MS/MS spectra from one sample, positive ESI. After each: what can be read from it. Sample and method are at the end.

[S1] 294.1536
ions = [(115.039,12,"C5H7O3+"),(129.018,13,"C5H5O4+"),(133.049,5,"C5H9O4+"),(157.049,100,"C7H9O4+")]
ID: [M+NH4]+ of C12H20O7, probably Triethyl citrate, CCOC(=O)CC(O)(CC(=O)OCC)C(=O)OCC. Observed at 723 s.
Chance of each structure for C12H20O7 [M+NH4]+: Triethyl citrate, CCOC(=O)CC(O)(CC(=O)OCC)C(=O)OCC, p=0.87 | other, p=0.13

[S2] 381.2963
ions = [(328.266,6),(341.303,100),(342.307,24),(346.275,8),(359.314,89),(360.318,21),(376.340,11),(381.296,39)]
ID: Composition C21H42NaO4+; not identified further. This ion alone may not settle the call. Some main peaks are unassigned, so the spectrum may be mixed. Observed at 731 s.

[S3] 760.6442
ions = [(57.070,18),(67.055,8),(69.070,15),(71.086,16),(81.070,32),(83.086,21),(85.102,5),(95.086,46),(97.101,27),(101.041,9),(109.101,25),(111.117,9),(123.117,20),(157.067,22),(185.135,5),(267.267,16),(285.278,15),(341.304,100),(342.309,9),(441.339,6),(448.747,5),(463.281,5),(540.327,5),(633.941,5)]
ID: Low-mass fragments fit 123.117 C9H15+, 111.117 C8H15+, 109.101 C8H13+, 97.101 C7H13+, 95.086 C7H11+, 83.086 C6H11+, 81.070 C6H9+, 71.086 C5H11+, 69.070 C5H9+, 67.055 C5H7+, 57.070 C4H9+. Observed at 731 s.

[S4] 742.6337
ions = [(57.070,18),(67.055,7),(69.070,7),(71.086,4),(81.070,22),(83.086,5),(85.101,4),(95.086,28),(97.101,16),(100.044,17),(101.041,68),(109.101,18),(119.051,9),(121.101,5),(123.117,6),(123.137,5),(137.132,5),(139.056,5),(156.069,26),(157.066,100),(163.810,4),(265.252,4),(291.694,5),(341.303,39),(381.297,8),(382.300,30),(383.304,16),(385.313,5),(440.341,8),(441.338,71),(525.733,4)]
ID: Low-mass fragments fit 137.132 C10H17+, 123.117 C9H15+, 109.101 C8H13+, 97.101 C7H13+, 95.086 C7H11+, 83.086 C6H11+, 81.070 C6H9+, 69.070 C5H9+, 67.055 C5H7+, 57.070 C4H9+. Observed at 731 s.

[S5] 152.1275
ions = [(59.050,6,"C3H7O+ (loss of C3H11NO2)"),(61.991,5),(73.065,100,"C4H9O+ (loss of C2H9NO2)"),(89.060,55,"C4H9O2+ (loss of C2H9NO)"),(115.868,8),(117.091,13,"C6H13O2+ (loss of H2O + NH3)"),(135.102,40,"C6H15O3+ (loss of NH3)"),(148.815,12)]
ID: [M+NH4]+ of C6H14O3, probably 2-(2-Ethoxyethoxy)ethanol, CCOCCOCCO. Observed at 732 s.
Chance of each structure for C6H14O3 [M+NH4]+: 2-(2-Ethoxyethoxy)ethanol, CCOCCOCCO, p=0.81 | other, p=0.19

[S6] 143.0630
ions = [(69.045,42,"C3H5N2+ (loss of C3H6S)"),(72.920,4),(75.027,18,"C3H7S+ (loss of C3H4N2)"),(83.086,3,"C6H11+ (loss of N2S)"),(93.038,5),(143.063,100,"precursor")]
ID: Ion C6H11N2S+, likely [M+H]+ of C6H10N2S; structure open. This scan alone may not settle the call. Observed at 737 s.

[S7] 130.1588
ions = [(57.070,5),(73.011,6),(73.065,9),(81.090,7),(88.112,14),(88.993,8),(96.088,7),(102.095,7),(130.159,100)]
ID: Composition C8H20N+; not identified further. Observed at 738 s.

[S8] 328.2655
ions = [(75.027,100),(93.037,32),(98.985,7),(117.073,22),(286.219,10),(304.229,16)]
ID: Mass differences fit C3H6 to 286.219. Tentative formulas, best first: C19H38NOS+ 0.44. Observed at 740 s.

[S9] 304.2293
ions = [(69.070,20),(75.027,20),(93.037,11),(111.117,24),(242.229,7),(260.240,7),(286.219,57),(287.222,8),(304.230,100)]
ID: Mass differences fit H2O to 286.219, CO2 to 260.240. Tentative formulas, best first: C16H34NO2S+ 0.64. If right, neutral C16H33NO2S, [M+H]+. If C16H34NO2S+: fragment formulas: 286.219 C16H32NOS+, 260.240 C15H34NS+, 111.117 C8H15+, 93.037 C3H9OS+, 75.027 C3H7S+, 69.070 C5H9+. Observed at 741 s.

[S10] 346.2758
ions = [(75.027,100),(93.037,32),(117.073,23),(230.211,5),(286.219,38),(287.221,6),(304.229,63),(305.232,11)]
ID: Mass differences fit C3H6 to 304.229. Tentative formulas, best first: C19H40NO2S+ 0.13. Observed at 742 s.

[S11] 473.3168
ions = [(103.017,6),(114.091,12),(132.895,6),(305.131,28,"C17H22O3P+"),(361.192,100,"C21H30O3P+"),(362.198,11),(417.258,7)]
ID: Ion C29H46O3P+, likely [M+H]+ of C29H45O3P; structure open. Observed at 746 s.
Chance of each structure for C29H45O3P [M+H]+: bis(2,4-ditert-butylphenyl) methyl phosphite, COP(Oc1ccc(C(C)(C)C)cc1C(C)(C)C)Oc1ccc(C(C)(C)C)cc1C(C)(C)C, p=0.30 | CC(C)(C)c1ccc(OP(C)(=O)Oc2ccc(C(C)(C)C)cc2C(C)(C)C)c(C(C)(C)C)c1, p=0.16 | other, p=0.54

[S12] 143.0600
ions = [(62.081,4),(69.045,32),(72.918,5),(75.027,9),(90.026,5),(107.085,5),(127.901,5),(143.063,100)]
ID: Low-mass fragments fit 107.085 C8H11+, 69.045 C3H5N2+. Tentative formulas, best first: C9H7N2+ 0.49. Observed at 747 s.

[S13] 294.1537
ions = [(115.039,17,"C5H7O3+"),(129.018,16,"C5H5O4+"),(133.050,4,"C5H9O4+"),(157.049,100,"C7H9O4+"),(291.682,4)]
ID: [M+NH4]+ of C12H20O7, probably Triethyl citrate, CCOC(=O)CC(O)(CC(=O)OCC)C(=O)OCC. Observed at 747 s.
Chance of each structure for C12H20O7 [M+NH4]+: Triethyl citrate, CCOC(=O)CC(O)(CC(=O)OCC)C(=O)OCC, p=0.86 | other, p=0.14

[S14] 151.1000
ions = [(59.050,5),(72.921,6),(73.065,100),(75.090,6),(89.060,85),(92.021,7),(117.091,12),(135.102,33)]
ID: Unassigned. Observed at 749 s.

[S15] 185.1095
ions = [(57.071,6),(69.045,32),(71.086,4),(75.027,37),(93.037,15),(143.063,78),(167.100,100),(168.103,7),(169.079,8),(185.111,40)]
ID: Mass differences fit H2O to 167.100, C3H6 to 143.063. Low-mass fragments fit 69.045 C3H5N2+, 57.071 C4H9+. Observed at 752 s.

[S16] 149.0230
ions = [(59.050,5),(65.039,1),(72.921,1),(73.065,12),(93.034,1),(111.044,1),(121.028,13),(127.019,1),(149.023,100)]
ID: Composition C8H5O3+; not identified further. Observed at 754 s.

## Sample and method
The study covers: Bacteria, Fungi
MS platform: Q Exactive Plus
Preparation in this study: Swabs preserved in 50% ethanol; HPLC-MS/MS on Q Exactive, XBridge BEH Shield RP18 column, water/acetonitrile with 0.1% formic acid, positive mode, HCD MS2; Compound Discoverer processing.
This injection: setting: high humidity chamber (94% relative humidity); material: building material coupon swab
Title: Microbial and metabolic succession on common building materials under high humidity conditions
Tags: metabolomics, built environment
